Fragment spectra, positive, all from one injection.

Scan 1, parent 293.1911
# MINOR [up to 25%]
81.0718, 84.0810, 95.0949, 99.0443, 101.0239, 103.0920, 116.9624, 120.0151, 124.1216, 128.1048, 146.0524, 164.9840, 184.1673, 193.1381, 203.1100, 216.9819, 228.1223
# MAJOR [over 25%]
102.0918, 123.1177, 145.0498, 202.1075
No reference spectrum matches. Formula: undetermined. It comes off at 191 s.

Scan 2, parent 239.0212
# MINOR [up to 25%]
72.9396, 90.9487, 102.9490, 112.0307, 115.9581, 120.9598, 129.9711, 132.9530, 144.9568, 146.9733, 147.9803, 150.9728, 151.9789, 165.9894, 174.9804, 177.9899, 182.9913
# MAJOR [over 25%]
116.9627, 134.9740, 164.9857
Likely inorganic or metal-containing ion. (p = 0.80). It comes off at 197 s.

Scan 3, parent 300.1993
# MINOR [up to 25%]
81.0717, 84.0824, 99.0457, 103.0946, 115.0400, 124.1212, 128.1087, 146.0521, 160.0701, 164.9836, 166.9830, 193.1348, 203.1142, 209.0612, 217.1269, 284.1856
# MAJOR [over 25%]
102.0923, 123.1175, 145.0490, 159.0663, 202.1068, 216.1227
Probably not a sample metabolite as such: magnesium adduct ion, MgC12H31NO4Na+. (p = 0.56). It comes off at 211 s.

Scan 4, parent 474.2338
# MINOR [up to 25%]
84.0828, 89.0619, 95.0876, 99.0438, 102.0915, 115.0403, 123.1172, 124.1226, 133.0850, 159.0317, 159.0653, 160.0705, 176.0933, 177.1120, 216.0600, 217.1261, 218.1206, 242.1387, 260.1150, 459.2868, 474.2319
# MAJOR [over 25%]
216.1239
Best ion formula, uncertain: C22H36NO10+. (p = 0.50). It comes off at 216 s.
Assigned peaks: 474.2319: precursor; 242.1387: C12H20NO4+; 216.1239: C10H18NO4+; 159.0653: C7H11O4+; 123.1172: C9H15+; 115.0403: C5H7O3+

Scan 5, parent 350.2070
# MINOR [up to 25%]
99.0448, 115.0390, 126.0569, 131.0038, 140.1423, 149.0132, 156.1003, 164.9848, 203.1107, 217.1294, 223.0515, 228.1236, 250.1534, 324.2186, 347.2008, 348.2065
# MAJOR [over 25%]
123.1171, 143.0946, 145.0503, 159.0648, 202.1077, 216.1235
Ion C18H28N3O4+, likely [M+H]+ of C18H27N3O4; structure open. A better scan would help confirm this. (p = 0.87). It comes off at 222 s.
Ranked candidates for C18H27N3O4 [M+H]+: Leu-Ala-Phe, CC(C)CC(N)C(=O)NC(C)C(=O)NC(Cc1ccccc1)C(=O)O, p=5%; Ile-Ala-Phe, CCC(C)C(N)C(=O)NC(C)C(=O)NC(Cc1ccccc1)C(=O)O, p=5%; none of these, p=90%
Assigned peaks: 228.1236: C11H18NO4+; 216.1235: C10H18NO4+; 202.1077: C9H16NO4+; 145.0503: C6H9O4+; 123.1171: C9H15+; 115.0390: C5H7O3+; 99.0448: C5H7O2+

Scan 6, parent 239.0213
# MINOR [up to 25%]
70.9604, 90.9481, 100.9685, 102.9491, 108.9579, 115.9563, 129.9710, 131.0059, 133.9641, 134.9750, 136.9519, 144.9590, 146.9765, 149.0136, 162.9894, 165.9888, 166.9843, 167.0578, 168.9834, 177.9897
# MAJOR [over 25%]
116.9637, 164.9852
Likely inorganic or metal-containing ion. (p = 0.80). It comes off at 225 s.

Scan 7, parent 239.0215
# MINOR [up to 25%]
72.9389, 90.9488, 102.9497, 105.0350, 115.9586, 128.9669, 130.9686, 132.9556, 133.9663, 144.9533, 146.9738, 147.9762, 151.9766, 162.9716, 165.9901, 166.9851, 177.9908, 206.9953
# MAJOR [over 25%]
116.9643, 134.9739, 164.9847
Likely inorganic or metal-containing ion. (p = 0.80). It comes off at 229 s.

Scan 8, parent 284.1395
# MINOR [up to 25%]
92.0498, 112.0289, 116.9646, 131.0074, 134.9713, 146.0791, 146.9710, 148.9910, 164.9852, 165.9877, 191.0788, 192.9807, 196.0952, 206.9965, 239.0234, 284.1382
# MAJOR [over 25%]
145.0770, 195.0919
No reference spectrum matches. Formula candidates: C16H18N3O2+ 0.31. It comes off at 229 s.

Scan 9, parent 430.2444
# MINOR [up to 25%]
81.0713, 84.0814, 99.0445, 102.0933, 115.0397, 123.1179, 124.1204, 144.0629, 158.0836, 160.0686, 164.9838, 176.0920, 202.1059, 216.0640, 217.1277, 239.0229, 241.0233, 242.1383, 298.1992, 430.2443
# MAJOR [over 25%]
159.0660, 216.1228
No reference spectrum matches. Formula: undetermined. It comes off at 235 s.

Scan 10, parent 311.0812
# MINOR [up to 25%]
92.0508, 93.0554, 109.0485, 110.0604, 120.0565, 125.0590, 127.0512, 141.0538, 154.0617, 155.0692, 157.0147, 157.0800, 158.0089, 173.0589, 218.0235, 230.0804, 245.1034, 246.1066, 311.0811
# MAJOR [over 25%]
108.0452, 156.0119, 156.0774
Likely Sulfadimethoxine, COc1cc(NS(=O)(=O)c2ccc(N)cc2)nc(OC)n1 (C12H14N4O4S, [M+H]+). Likely class: Benzene and substituted derivatives. (p = 0.79). It comes off at 261 s.
Ranked candidates for C12H14N4O4S [M+H]+: Sulfadimethoxine, COc1cc(NS(=O)(=O)c2ccc(N)cc2)nc(OC)n1, p=79%; sulphamoprine, COc1cc(OC)nc(NS(=O)(=O)c2ccc(N)cc2)n1, p=9%; Sulfadoxine, COc1ncnc(NS(=O)(=O)c2ccc(N)cc2)c1OC, p=5%; none of these, p=7%
Assigned peaks: 311.0811: precursor; 245.1034: C12H13N4O2+ (H2O2S lost); 218.0235: C6H8N3O4S+ (piece *S(=O)(=O)Nc1cc(OC)nc(OC)n1); 156.0774: C6H10N3O2+ (piece *Nc1cc(OC)nc(OC)n1); 156.0119: C6H6NO2S+ (piece *S(=O)(=O)c1ccc(N)cc1); 154.0617: C6H8N3O2+ (piece *Nc1cc(OC)nc(OC)n1); 108.0452: C6H6NO+; 92.0508: C6H6N+ (piece *c1ccc(N)cc1)

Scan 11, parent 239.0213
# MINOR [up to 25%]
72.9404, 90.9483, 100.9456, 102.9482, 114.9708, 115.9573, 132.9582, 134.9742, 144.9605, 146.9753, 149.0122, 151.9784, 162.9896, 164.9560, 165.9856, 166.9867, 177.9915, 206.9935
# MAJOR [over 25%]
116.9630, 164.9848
Likely inorganic or metal-containing ion. (p = 0.80). It comes off at 283 s.

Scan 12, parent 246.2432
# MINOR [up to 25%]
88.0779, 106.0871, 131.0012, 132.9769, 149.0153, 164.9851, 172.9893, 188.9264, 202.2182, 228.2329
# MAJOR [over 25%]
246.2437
Ion C14H32NO2+, likely [M+H]+ of C14H31NO2; structure open. It comes off at 304 s.

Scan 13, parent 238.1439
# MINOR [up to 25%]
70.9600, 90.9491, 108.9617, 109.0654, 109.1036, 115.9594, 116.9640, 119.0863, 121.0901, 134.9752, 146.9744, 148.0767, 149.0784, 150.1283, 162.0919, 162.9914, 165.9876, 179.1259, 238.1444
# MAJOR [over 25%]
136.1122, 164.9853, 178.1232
Best ion formula, uncertain: C13H20NO3+. (p = 0.67). It comes off at 325 s.
Assigned peaks: 238.1444: precursor; 178.1232: C11H16NO+ (C2H4O2 lost); 150.1283: C10H16N+ (C3H4O3 lost); 148.0767: C9H10NO+ (C4H10O2 lost); 136.1122: C9H14N+; 119.0863: C9H11+; 109.0654: C7H9O+

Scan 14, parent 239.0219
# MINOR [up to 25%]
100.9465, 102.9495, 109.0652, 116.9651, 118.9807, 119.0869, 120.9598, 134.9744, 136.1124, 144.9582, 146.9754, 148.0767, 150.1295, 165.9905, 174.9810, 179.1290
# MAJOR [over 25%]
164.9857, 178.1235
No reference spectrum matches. Formula: undetermined. It comes off at 326 s.

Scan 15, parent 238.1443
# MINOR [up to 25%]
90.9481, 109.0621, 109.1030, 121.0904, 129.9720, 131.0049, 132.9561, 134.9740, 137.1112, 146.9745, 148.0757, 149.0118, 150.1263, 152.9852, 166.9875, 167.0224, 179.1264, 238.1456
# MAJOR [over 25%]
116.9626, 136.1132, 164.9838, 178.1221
The ion is C13H20NO3+. A better scan would help confirm this. Much of the strong signal is not assigned to this ion. It comes off at 330 s.

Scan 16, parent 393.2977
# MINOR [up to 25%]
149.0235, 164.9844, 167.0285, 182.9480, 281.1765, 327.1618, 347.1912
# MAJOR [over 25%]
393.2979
The ion is C22H42NaO4+. It comes off at 339 s.

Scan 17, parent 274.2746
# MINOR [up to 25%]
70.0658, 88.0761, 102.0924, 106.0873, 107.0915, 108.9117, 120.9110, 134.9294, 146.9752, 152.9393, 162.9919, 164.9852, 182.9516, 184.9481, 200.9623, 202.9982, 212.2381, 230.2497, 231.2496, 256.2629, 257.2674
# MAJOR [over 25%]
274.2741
The ion is C16H36NO2+. It comes off at 347 s.

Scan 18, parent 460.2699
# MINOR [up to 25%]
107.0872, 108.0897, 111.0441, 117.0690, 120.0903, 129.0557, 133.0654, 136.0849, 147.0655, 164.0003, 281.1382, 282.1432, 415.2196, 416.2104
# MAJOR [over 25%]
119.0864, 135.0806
Ion C26H38NO6+, likely [M+NH4]+ of C26H34O6; structure open. A better scan would help confirm this. (p = 0.75). It comes off at 379 s.
Assigned peaks: 135.0806: C9H11O+; 129.0557: C6H9O3+; 119.0864: C9H11+; 111.0441: C6H7O2+; 107.0872: C8H11+

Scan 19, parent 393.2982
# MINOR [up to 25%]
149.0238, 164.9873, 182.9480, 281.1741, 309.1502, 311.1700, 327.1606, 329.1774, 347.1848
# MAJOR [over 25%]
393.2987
Best ion formula, uncertain: C22H42NaO4+. It comes off at 407 s.

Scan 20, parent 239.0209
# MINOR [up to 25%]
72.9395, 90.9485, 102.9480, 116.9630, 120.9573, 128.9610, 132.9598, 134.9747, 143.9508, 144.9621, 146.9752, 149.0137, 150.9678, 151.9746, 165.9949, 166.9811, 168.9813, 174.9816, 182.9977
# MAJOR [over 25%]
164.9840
Likely inorganic or metal-containing ion. (p = 0.80). It comes off at 419 s.

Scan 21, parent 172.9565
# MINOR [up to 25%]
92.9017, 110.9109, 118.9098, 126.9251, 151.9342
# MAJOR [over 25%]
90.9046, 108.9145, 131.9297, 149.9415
Likely inorganic or metal-containing ion. (p = 0.80). It comes off at 472 s.

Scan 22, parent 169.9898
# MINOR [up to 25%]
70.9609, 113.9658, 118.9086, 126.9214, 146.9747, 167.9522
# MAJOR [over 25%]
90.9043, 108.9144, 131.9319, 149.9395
Likely inorganic or metal-containing ion. (p = 0.80). It comes off at 493 s.

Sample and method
Source given for the study: food metagenome
Mass spectrometer: maXis
Setting: liquid
Method: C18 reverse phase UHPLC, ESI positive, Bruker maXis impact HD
Food category: reference material_animalfeedorsupplement
Extract: ethanol-water (9:1)
Study: GFOP - Food - Beverage - Data set 1
